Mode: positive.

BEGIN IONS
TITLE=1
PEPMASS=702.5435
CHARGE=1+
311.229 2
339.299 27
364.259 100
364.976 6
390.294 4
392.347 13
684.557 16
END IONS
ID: Ion formula C39H77NO7P+; adduct and structure open. This scan alone may not settle the call. RT = 22.2 min

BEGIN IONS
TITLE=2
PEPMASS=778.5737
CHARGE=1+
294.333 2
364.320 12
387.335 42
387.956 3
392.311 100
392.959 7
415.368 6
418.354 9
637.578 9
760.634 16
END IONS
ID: Ion formula C45H81NO7P+; adduct and structure open. This scan alone may not settle the call. RT = 22.3 min

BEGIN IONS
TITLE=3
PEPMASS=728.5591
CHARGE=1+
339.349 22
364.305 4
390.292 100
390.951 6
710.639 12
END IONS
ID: Tentatively the lipid PE 36:1 (C41H80NO8P, [M+H-H2O]+). This scan alone may not settle the call. RT = 22.3 min

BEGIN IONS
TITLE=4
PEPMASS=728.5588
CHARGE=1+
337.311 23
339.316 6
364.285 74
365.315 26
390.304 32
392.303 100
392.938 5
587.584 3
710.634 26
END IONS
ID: Ion formula C41H79NO7P+; adduct and structure open. This scan alone may not settle the call. RT = 22.5 min

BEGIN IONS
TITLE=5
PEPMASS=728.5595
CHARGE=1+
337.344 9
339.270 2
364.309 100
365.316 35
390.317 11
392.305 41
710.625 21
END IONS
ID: Ion formula probably C41H79NO7P+. This scan alone may not settle the call. RT = 22.6 min

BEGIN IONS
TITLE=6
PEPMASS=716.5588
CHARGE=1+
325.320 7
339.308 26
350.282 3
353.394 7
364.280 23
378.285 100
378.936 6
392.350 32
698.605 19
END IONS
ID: Ion formula C40H79NO7P+; adduct and structure open. This scan alone may not settle the call. RT = 22.8 min

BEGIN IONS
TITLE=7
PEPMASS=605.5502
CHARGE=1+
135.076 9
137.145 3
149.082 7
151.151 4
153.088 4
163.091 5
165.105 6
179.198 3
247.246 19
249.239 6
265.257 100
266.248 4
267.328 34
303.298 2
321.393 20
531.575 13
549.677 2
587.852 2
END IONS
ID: Ion formula probably C39H73O4+. Some main peaks are unassigned, so the spectrum may be mixed. RT = 22.8 min

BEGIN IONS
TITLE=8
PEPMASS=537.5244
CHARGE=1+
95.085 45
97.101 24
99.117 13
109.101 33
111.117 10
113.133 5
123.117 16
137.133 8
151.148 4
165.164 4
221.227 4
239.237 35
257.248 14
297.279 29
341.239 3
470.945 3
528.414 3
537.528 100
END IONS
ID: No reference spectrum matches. Tentative formulas, best first: C35H69O3+ (84% of fragment height). Top candidate: [M+H]+ of C35H68O3. Under C35H69O3+: assigned ions: 297.279 C19H37O2+, 257.248 C16H33O2+, 239.237 C16H31O+, 221.227 C16H29+, 165.164 C12H21+, 151.148 C11H19+, 137.133 C10H17+, 123.117 C9H15+, 113.133 C8H17+, 111.117 C8H15+, 109.101 C8H13+, 99.117 C7H15+, 97.101 C7H13+, 95.085 C7H11+. RT = 22.8 min

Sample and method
Organism or sample type: Homo sapiens
Acquired on: LTQ Orbitrap Velos
Material: cultured cells (lipid extract)
Genotype: empty vector control
Method: positive ion mode lipidomics, LC-MS/MS
Strain: HEK293T cell line
Dataset: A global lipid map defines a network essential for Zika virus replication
